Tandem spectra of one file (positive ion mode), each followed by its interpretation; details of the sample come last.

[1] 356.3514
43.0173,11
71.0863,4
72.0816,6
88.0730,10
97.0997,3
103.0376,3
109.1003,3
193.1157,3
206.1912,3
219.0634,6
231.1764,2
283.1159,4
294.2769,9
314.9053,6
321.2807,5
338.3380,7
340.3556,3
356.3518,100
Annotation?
Composition C22H46NO2+; not identified further. Observed at 19.1 min.

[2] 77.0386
48.9834,11
51.0236,100 "C4H3+"
What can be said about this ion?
Ion formula probably C6H5+. Observed at 17.8 min.

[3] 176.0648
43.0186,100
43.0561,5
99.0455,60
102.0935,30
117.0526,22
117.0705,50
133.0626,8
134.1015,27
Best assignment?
Low-mass fragments fit 117.0705 C9H9+. No formula scored well. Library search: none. Observed at 17.8 min.

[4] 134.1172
58.0643,4 "C3H8N+"
62.9291,11
64.9277,57
66.0321,6
70.0655,11 "C4H8N+"
74.0611,5
86.0966,100 "C5H12N+"
105.9534,12
134.1165,13 "C6H16NO2+ (precursor)"
Which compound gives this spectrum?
Ion formula probably C6H16NO2+. This spectrum alone may not be enough to confirm it. Observed at 18.7 min.

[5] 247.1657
42.0344,67 "C2H4N+"
59.0597,24 "C2H7N2+"
81.0696,19 "C6H9+"
85.0262,24
87.0447,21
124.0872,100 "C6H10N3+"
125.0895,6
148.0503,18
148.0883,24
168.9783,15
206.1334,4
229.2358,11
Annotation?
Ion formula probably C12H19N6+. This ion alone may not settle the call. Observed at 20.4 min.

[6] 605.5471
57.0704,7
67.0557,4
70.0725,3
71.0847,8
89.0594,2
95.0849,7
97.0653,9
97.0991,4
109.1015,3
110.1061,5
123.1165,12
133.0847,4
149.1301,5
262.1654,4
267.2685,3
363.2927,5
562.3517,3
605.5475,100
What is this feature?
Low-mass fragments fit 123.1165 C9H15+, 109.1015 C8H13+, 97.0653 C6H9O+, 95.0849 C7H11+, 89.0594 C4H9O2+, 71.0847 C5H11+, 57.0704 C4H9+. No formula scored well. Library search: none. Observed at 17.8 min.

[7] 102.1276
43.0545,45 "C3H7+"
44.0500,51 "C2H6N+"
45.0344,35
46.0651,30 "C2H8N+"
58.0648,64 "C3H8N+"
72.0806,100 "C4H10N+"
74.0962,19 "C4H12N+"
87.0685,28
102.1281,35 "C6H16N+ (precursor)"
Best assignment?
Ion C6H16N+, likely [M+H]+ of C6H15N; structure open. Likely class: Organonitrogen compounds. This scan alone may not settle the call. Observed at 19.7 min.
Chance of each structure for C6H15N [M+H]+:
hexylamine, CCCCCCN, p=0.14
Dipropylamine, CCCNCCC, p=0.04
other, p=0.82

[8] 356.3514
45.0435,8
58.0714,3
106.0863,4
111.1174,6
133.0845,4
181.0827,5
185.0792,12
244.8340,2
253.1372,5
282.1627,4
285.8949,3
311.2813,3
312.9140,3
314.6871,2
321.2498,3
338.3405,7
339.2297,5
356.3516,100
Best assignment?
Ion formula probably C22H46NO2+. Observed at 19.8 min.

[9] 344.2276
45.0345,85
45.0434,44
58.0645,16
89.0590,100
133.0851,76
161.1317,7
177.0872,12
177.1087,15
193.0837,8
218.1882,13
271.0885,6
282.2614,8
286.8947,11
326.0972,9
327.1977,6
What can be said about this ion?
Low-mass fragments fit 89.0590 C4H9O2+, 58.0645 C3H8N+. No formula scored well. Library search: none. Observed at 20.5 min.

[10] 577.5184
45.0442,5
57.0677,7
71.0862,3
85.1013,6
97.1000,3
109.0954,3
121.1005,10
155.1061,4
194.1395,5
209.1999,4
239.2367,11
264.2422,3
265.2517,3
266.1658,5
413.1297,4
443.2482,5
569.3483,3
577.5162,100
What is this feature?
Ion formula probably C37H69O4+. Observed at 18.1 min.

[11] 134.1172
58.0653,14 "C3H8N+"
62.9280,5
64.9269,15
72.0795,17
73.9975,6
74.0604,11 "C3H8NO+"
80.0487,10
86.0964,100 "C5H12N+"
116.0480,9
Best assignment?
Ion formula probably C6H16NO2+. This spectrum alone may not be enough to confirm it. Observed at 19.2 min.

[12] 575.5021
43.0547,7 "C3H7+"
57.0695,7 "C4H9+"
69.0690,4 "C5H9+"
71.0860,11 "C5H11+"
81.0702,17 "C6H9+"
83.0860,6 "C6H11+"
85.1010,4 "C6H13+"
95.0851,6 "C7H11+"
97.1011,7 "C7H13+"
110.1043,3
111.1151,3
133.1002,4 "C10H13+"
135.1157,4 "C10H15+"
166.0857,3
191.1770,5
239.2303,4
263.2338,3
575.5022,100 "C37H67O4+ (precursor)"
Best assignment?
Ion C37H67O4+, likely [M+H-H2O]+ of C37H68O5; structure open. Likely class: Glycerolipids. Observed at 18.1 min.

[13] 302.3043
41.0386,5 "C3H5+"
45.0452,9
57.0704,19 "C4H9+"
80.9469,2
88.0756,6 "C4H10NO+"
106.0850,3
140.9896,9
210.1124,5
230.2382,1
246.1964,5
256.2610,1
284.2955,10 "C18H38NO+"
285.0629,1
302.3045,100 "C18H40NO2+ (precursor)"
What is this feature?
Ion C18H40NO2+, likely [M+H]+ of C18H39NO2; structure open. Observed at 20.0 min.
Chance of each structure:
stearic acid, CCCCCCCCCCCCCCCCCC(=O)O as [M+NH4]+, p=0.13
2,2'-(Tetradecylimino)diethanol, CCCCCCCCCCCCCCN(CCO)CCO as [M+H]+, p=0.05
other, p=0.82

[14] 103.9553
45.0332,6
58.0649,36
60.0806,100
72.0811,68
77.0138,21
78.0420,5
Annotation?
No formula scored well. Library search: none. Observed at 19.9 min.

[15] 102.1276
41.0395,83 "C3H5+"
43.0549,100 "C3H7+"
45.0327,23
58.0637,49
72.0448,58
72.0696,5
74.0959,17 "C4H12N+"
84.0789,13
Annotation?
Ion formula probably C6H16N+. This ion alone may not settle the call. Observed at 19.0 min.

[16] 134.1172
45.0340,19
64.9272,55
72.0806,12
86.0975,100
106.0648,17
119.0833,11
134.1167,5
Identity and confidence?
Composition C6H16NO2+; not identified further. This scan alone may not settle the call. Observed at 19.8 min.

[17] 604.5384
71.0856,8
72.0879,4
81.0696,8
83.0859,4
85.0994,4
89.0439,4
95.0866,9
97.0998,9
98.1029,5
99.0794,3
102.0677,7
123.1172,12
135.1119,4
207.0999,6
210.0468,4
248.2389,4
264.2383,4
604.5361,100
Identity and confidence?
Low-mass fragments fit 135.1119 C5H15N2O2+, 123.1172 C9H15+, 83.0859 C6H11+, 81.0696 C6H9+, 71.0856 C5H11+. No formula scored well. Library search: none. Observed at 17.9 min.

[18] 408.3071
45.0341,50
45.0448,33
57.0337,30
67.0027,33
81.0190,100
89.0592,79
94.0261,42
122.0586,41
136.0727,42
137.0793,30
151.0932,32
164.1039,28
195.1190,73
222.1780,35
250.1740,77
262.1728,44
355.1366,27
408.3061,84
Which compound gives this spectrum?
Low-mass fragments fit 89.0592 C4H9O2+, 57.0337 C3H5O+, 45.0341 C2H5O+. No formula scored well. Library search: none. Observed at 18.2 min.

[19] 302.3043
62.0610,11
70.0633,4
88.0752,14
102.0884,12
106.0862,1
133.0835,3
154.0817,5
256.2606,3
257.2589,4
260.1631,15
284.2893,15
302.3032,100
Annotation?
Ion C18H40NO2+, likely [M+H]+ of C18H39NO2; structure open. Observed at 20.6 min.

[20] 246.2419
42.0335,14 "C2H4N+"
43.0544,15 "C3H7+"
45.0328,15 "C2H5O+"
57.0710,8
72.0779,9
81.0692,6 "C6H9+"
86.0962,30 "C5H12N+"
88.0764,30 "C4H10NO+"
102.0906,13 "C5H12NO+"
102.1179,2
107.0560,7
124.0848,50
203.1109,7
228.1907,6
228.2244,15
246.2422,100 "C14H32NO2+ (precursor)"
What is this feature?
Ion C14H32NO2+, likely [M+H]+ of C14H31NO2; structure open. Observed at 18.5 min.
Chance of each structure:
2-[decyl(2-hydroxyethyl)amino]ethanol, CCCCCCCCCCN(CCO)CCO as [M+H]+, p=0.34
Myristic acid, CCCCCCCCCCCCCC(=O)O as [M+NH4]+, p=0.11
other, p=0.55

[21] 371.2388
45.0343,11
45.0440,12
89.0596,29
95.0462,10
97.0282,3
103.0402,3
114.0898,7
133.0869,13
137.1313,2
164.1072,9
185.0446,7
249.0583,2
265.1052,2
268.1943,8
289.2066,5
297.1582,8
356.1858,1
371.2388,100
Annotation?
Low-mass fragments fit 164.1072 C10H14NO+, 89.0596 C4H9O2+, 45.0343 C2H5O+. No formula scored well. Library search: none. Observed at 18.9 min.

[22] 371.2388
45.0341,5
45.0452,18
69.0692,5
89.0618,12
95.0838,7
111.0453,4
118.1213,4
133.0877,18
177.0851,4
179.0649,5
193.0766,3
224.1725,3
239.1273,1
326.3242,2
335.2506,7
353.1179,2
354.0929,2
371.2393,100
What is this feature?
Low-mass fragments fit 69.0692 C5H9+, 45.0341 C2H5O+. No formula scored well. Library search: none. Observed at 18.3 min.

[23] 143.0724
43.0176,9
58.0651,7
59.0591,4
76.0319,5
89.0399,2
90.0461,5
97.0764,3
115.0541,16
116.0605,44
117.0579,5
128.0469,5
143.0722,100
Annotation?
Losses from the precursor: HCN to 116.0605. Low-mass fragments fit 115.0541 C9H7+. No formula scored well. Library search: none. Observed at 19.6 min.

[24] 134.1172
45.0339,14 "C2H5O+"
58.0634,5
64.9278,42
70.0640,14 "C4H8N+"
72.0450,6 "C3H6NO+"
72.0811,13 "C4H10N+"
80.0355,12
86.0961,100 "C5H12N+"
88.0751,14 "C4H10NO+"
93.0389,9
105.9523,7
116.1037,10
119.0716,7
134.1180,39 "C6H16NO2+ (precursor)"
Best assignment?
Ion C6H16NO2+, likely [M+H]+ of C6H15NO2; structure open. Observed at 20.5 min.

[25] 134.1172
58.0648,19 "C3H8N+"
64.9273,30
72.0800,10 "C4H10N+"
81.0326,7
86.0964,100 "C5H12N+"
104.0564,4
105.9526,5
107.0693,6
134.1156,10
Best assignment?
Ion C6H16NO2+, likely [M+H]+ of C6H15NO2; structure open. This scan alone may not settle the call. Observed at 21.1 min.

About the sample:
Organism: Homo sapiens
Mass spectrometer: 6545 Q-TOF LC/MS
Run details: dose: 2 uL injection
Dataset: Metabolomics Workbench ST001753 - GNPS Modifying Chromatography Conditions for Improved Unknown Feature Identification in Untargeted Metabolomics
